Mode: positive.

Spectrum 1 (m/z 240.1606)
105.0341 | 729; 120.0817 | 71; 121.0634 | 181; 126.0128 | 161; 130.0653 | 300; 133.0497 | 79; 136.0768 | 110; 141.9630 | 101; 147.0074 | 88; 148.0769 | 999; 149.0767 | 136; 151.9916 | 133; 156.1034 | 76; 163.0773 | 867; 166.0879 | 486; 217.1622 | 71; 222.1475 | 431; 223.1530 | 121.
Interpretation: Ion C13H22NO3+, likely [M+H]+ of C13H21NO3; structure open. Some main peaks are unassigned, so the spectrum may be mixed. Retention 146 s.

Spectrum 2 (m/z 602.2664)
85.0292 | 48 C4H5O2+; 86.0963 | 50 C5H12N+; 88.0393 | 51 C3H6NO2+; 111.0423 | 52; 132.1030 | 116 C6H14NO2+; 145.0521 | 51; 147.0660 | 55 C6H11O4+; 208.9911 | 74; 210.1121 | 71 C11H16NO3+; 212.1269 | 54; 230.1399 | 219 C11H20NO4+; 258.1360 | 135 C12H20NO5+; 276.1447 | 999 C12H22NO6+; 277.1515 | 215; 438.1992 | 590 C18H32NO11+; 439.2018 | 167; 440.2020 | 43; 584.2538 | 255.
Interpretation: Ion C24H44NO16+, likely [M+H]+ of C24H43NO16; structure open. Estimated probability 0.77. Retention 154 s.

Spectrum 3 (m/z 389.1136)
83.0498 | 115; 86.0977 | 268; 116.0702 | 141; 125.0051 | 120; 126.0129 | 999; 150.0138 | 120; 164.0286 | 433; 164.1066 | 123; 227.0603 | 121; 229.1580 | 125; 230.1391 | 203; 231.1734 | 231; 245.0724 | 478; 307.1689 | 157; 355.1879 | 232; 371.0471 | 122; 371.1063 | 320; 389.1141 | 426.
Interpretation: Neutral losses: C6H10O5 to 227.0603. By mass alone: 116.0702 C5H10NO2+, 86.0977 C5H12N+, 83.0498 C5H7O+. Possible markers: 86.0977 (leucine or isoleucine immonium). Formula candidates: C14H21N4O7S+ 0.11. Retention 157 s.

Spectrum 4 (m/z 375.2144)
86.0966 | 415 C5H12N+; 116.0723 | 160; 129.0671 | 173 C5H9N2O2+; 132.0822 | 283 C9H10N+; 140.1087 | 156; 159.0917 | 350 C10H11N2+; 178.1225 | 264 C11H16NO+; 189.1263 | 154; 196.1345 | 175 C11H18NO2+; 214.1461 | 999 C14H18N2+•; 229.1569 | 284 C11H21N2O3+; 260.1403 | 286 C16H20O3+•; 321.1836 | 810 C17H25N2O4+ loss of 3 H2O; 323.1965 | 742; 339.1930 | 638 C17H27N2O5+ loss of 2 H2O; 341.2072 | 280; 357.2058 | 347; 359.2223 | 218.
Interpretation: Ion C17H31N2O7+, likely [M+H]+ of C17H30N2O7; structure open. Estimated probability 0.76. Retention 160 s.

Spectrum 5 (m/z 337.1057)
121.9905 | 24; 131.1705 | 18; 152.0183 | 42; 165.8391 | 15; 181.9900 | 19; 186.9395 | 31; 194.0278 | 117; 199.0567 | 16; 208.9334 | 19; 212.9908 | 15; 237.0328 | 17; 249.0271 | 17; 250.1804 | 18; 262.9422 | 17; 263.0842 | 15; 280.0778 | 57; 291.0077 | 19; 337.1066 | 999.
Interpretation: No confident match or formula. Retention 100 s.

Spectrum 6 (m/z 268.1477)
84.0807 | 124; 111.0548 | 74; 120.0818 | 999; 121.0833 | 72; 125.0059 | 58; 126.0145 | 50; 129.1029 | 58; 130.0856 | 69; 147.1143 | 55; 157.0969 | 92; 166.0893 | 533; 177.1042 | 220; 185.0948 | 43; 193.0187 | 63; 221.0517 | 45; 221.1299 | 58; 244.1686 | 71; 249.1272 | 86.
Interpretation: By mass alone: 120.0818 C8H10N+, 84.0807 C5H10N+. Possible markers: 120.0818 (phenylalanine immonium). Retention 154 s.

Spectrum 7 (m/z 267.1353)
84.0806 | 215 C5H10N+; 86.0979 | 119; 105.0354 | 98; 110.0729 | 122; 111.0550 | 124 C5H7N2O+; 120.0817 | 999 C8H10N+; 121.0848 | 118; 125.0051 | 112; 126.0116 | 112; 129.1045 | 150; 166.0872 | 456 C9H12NO2+; 175.0089 | 100; 177.1037 | 292 C10H13N2O+ loss of C3H6O3; 221.0507 | 94; 221.1326 | 188; 222.0601 | 110; 249.1245 | 126 C13H17N2O3+ loss of H2O; 267.1337 | 219 precursor.
Interpretation: [M+H]+ of C13H18N2O4; a weak lead is H-Thr-Phe-OH, CC(O)C(N)C(=O)NC(Cc1ccccc1)C(=O)O or something close to it. Likely class: Carboxylic acids and derivatives. Estimated probability 0.58. Retention 154 s.
Structure candidates for C13H18N2O4 [M+H]+, most likely first: 0.22 H-Thr-Phe-OH, CC(O)C(N)C(=O)NC(Cc1ccccc1)C(=O)O; 0.78 something else

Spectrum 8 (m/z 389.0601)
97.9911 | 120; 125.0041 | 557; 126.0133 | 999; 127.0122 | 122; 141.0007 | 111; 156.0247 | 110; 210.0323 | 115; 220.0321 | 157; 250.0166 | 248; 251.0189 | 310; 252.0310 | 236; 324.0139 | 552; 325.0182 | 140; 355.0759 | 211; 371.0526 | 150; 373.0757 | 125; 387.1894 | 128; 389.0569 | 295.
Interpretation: Formula candidates: C18H14FN2O5S+ 0.36. Retention 147 s.

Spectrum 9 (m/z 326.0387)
84.0469 | 68; 116.0719 | 74; 125.0052 | 80; 126.0140 | 148 C6H6OS+•; 136.0749 | 66 C6H8N4+•; 188.0153 | 65; 189.0332 | 63 C6H9N2O3S+; 219.0200 | 64; 233.0397 | 254; 246.0438 | 216; 260.0251 | 84 C10H6N5O2S+ loss of CH6OS; 261.0339 | 181 C10H7N5O2S+•; 264.0027 | 129 C9H6N5OS2+ (*c1sc2nc3nc(N)[nH]c(=O)c3nc2c1SC); 279.0248 | 81 C10H9N5OS2+•; 279.9939 | 192; 308.0302 | 503 C11H10N5O2S2+ loss of H2O; 324.1232 | 68; 326.0404 | 999 precursor.
Interpretation: Likely Urothion, CSc1c(C(O)CO)sc2nc3nc(N)[nH]c(=O)c3nc12 (C11H11N5O3S2, [M+H]+). Estimated probability 0.72. Retention 158 s.
Structure candidates for C11H11N5O3S2 [M+H]+, most likely first: 0.72 Urothion, CSc1c(C(O)CO)sc2nc3nc(N)[nH]c(=O)c3nc12; 0.28 something else

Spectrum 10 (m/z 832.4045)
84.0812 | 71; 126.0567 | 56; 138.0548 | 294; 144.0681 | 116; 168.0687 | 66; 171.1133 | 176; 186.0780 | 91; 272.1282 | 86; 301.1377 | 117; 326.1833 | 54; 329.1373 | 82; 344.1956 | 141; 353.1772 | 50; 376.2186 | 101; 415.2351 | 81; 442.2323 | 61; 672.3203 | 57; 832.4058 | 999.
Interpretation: By mass alone: 84.0812 C5H10N+. Possible markers: 84.0812 (lysine or pipecolate immonium). Retention 155 s.

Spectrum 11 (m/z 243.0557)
84.9617 | 69; 98.0076 | 51; 116.0267 | 46; 125.0043 | 144 C4H3N3S+•; 126.0128 | 999 C4H4N3S+; 127.0097 | 66; 127.0515 | 76 C5H7N2O2+; 139.0243 | 60; 144.0224 | 162 C4H6N3OS+ loss of C4H5NO2; 155.0211 | 67 C4H3N4O3+ loss of C4H8S; 156.0200 | 59; 159.9734 | 78; 166.0269 | 62; 168.0238 | 74 C6H6N3OS+ loss of C2H5NO2; 193.0192 | 79 C7H5N4OS+ loss of CH6O2; 197.1297 | 57; 225.0501 | 72; 243.0567 | 715 precursor.
Interpretation: Tentative composition C8H11N4O3S+. Estimated probability 0.61. Retention 107 s.

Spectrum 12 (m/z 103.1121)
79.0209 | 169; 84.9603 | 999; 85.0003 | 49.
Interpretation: Ion C6H15O+, likely [M+H]+ of C6H14O; structure open. Some main peaks are unassigned, so the spectrum may be mixed. Retention 139 s.

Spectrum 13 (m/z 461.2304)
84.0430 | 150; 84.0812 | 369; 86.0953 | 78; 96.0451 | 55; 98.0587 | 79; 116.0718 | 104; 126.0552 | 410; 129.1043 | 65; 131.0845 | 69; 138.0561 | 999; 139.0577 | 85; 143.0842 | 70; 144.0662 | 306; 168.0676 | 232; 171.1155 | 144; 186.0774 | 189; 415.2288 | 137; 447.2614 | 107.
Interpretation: By mass alone: 144.0662 C6H10NO3+, 138.0561 C7H8NO2+, 116.0718 C5H10NO2+, 96.0451 C5H6NO+, 84.0812 C5H10N+. Possible markers: 84.0812 (lysine or pipecolate immonium). Retention 153 s.

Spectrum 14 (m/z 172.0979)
98.0981 | 196; 99.0981 | 29; 105.0354 | 46; 113.9864 | 32; 126.0919 | 999 C7H12NO+ loss of CH2O2; 127.0937 | 117; 128.0440 | 29; 153.0916 | 22; 154.0875 | 256 C8H12NO2+ loss of H2O; 172.0975 | 415 precursor.
Interpretation: Tentative composition C8H14NO3+. The call may need more than this one scan. Estimated probability 0.72. Retention 162 s.

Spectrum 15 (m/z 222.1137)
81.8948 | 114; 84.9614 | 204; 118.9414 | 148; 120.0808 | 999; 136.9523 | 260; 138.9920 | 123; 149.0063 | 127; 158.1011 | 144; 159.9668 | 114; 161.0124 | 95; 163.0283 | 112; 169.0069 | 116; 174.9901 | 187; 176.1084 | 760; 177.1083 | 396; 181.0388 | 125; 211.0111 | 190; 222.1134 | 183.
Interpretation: Ion C12H16NO3+, likely [M+H]+ of C12H15NO3; structure open. Some main peaks are unassigned, so the spectrum may be mixed. Retention 121 s.

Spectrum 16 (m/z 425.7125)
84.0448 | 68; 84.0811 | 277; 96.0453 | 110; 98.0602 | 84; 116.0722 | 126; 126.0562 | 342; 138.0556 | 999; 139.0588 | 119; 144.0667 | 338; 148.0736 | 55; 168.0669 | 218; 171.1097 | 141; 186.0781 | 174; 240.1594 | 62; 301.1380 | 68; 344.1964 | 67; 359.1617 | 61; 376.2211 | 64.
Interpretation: By mass alone: 168.0669 C8H10NO3+, 144.0667 C6H10NO3+, 126.0562 C6H8NO2+, 96.0453 C5H6NO+, 84.0811 C5H10N+, 84.0448 C4H6NO+. Possible markers: 84.0811 (lysine or pipecolate immonium). Retention 152 s.

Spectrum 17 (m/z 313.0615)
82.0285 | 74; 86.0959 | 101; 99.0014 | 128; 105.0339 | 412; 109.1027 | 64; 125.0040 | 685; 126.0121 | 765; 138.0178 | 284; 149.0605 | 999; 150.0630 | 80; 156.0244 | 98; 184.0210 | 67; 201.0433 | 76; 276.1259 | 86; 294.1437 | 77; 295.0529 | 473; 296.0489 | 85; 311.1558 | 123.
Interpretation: By mass alone: 86.0959 C5H12N+, 82.0285 C4H4NO+. Retention 165 s.

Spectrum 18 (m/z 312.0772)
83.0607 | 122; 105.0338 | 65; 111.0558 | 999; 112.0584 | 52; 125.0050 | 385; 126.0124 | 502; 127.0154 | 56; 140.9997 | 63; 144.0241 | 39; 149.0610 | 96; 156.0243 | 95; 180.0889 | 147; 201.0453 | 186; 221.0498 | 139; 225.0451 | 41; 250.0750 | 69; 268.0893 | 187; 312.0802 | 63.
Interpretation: Formula candidates: C11H14N5O4S+ 0.60. The first would be C11H13N5O4S as [M+H]+. Assuming C11H14N5O4S+: fragments: 225.0451 C8H9N4O2S+, 221.0498 C9H9N4OS+, 201.0453 C6H9N4O2S+, 180.0889 C7H10N5O+, 126.0124 C4H4N3S+, 111.0558 C5H7N2O+, 105.0338 C7H5O+, 83.0607 C4H7N2+. Retention 152 s.

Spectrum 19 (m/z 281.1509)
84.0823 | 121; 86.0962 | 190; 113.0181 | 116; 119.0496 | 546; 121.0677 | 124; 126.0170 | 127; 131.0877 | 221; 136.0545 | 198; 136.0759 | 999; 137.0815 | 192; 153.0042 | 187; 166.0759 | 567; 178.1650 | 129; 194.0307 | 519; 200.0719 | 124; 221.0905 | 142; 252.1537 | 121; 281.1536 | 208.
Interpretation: Ion C14H21N2O4+, likely [M+H]+ of C14H20N2O4; structure open. Retention 147 s.

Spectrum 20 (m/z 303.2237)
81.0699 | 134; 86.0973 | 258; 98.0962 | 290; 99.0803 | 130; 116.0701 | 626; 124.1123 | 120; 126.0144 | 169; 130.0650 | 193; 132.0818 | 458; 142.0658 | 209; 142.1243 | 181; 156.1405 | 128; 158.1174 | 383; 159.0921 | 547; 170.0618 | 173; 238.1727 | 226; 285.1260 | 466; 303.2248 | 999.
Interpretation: By mass alone: 98.0962 C6H12N+, 86.0973 C5H12N+, 81.0699 C6H9+. Possible markers: 86.0973 (leucine or isoleucine immonium). Retention 166 s.

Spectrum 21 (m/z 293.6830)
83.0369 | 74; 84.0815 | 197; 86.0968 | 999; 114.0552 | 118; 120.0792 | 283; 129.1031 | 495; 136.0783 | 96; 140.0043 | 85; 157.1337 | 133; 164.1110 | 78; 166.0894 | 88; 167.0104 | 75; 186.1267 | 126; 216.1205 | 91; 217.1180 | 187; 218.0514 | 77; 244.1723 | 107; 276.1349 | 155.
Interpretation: By mass alone: 86.0968 C5H12N+, 84.0815 C5H10N+. Possible markers: 86.0968 (leucine or isoleucine immonium), 84.0815 (lysine or pipecolate immonium). Retention 150 s.

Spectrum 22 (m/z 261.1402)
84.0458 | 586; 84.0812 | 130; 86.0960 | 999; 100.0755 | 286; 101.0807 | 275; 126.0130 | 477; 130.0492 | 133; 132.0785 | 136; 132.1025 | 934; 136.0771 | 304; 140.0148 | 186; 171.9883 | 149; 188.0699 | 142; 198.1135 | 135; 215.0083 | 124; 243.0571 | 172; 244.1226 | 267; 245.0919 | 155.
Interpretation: By mass alone: 86.0960 C5H12N+, 84.0812 C5H10N+. Possible markers: 86.0960 (leucine or isoleucine immonium). Retention 157 s.

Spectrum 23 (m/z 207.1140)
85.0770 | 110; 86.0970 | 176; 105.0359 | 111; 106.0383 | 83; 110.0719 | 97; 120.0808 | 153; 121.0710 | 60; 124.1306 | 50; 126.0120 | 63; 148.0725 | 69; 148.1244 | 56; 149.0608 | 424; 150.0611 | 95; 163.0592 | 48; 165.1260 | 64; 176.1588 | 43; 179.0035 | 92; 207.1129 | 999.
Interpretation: Ion C11H15N2O2+, likely [M+H]+ of C11H14N2O2; structure open. Retention 164 s.

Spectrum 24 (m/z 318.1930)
81.0711 | 55 C6H9+; 83.0856 | 107 C6H11+; 84.0819 | 67 C5H10N+; 85.0285 | 511 C4H5O2+; 102.0914 | 135 C5H12NO+; 123.1168 | 53 C9H15+; 127.0002 | 69; 128.0087 | 55; 139.0750 | 92 C8H11O2+; 149.0611 | 108 C9H9O2+; 157.0867 | 163 C8H13O3+; 159.1141 | 74; 175.0961 | 167; 241.1110 | 90; 259.1191 | 118 C12H19O6+ loss of C3H9N; 298.0502 | 53; 316.2125 | 126; 318.1935 | 999 precursor.
Interpretation: Tentatively the lipid CAR 8:1;O2 (C15H27NO6, [M+H]+). Estimated probability 0.66. Retention 163 s.

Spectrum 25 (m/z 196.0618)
82.9641 | 60; 84.8819 | 80; 84.9595 | 128; 86.0321 | 62; 91.0554 | 64 C7H7+; 98.0593 | 59; 102.9783 | 85; 120.9375 | 57; 120.9781 | 92; 121.0287 | 999 C7H5O2+ loss of C2H5NO2; 122.0343 | 169; 136.1159 | 59; 149.0589 | 59; 151.0204 | 64; 152.1050 | 66; 160.0572 | 59; 166.9827 | 64; 182.0853 | 59.
Interpretation: Tentative composition C9H10NO4+. Estimated probability 0.68. Retention 122 s.

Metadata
Sample origin: Homo sapiens
Acquired on: maXis
This injection: treatment: antibiotic use within <1 week; clinical group: vaginal birth; material: stool; extract: 90% EtOH
Data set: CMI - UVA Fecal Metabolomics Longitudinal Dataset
Tags: CMI, GNPS, Fecal, Metabolomics
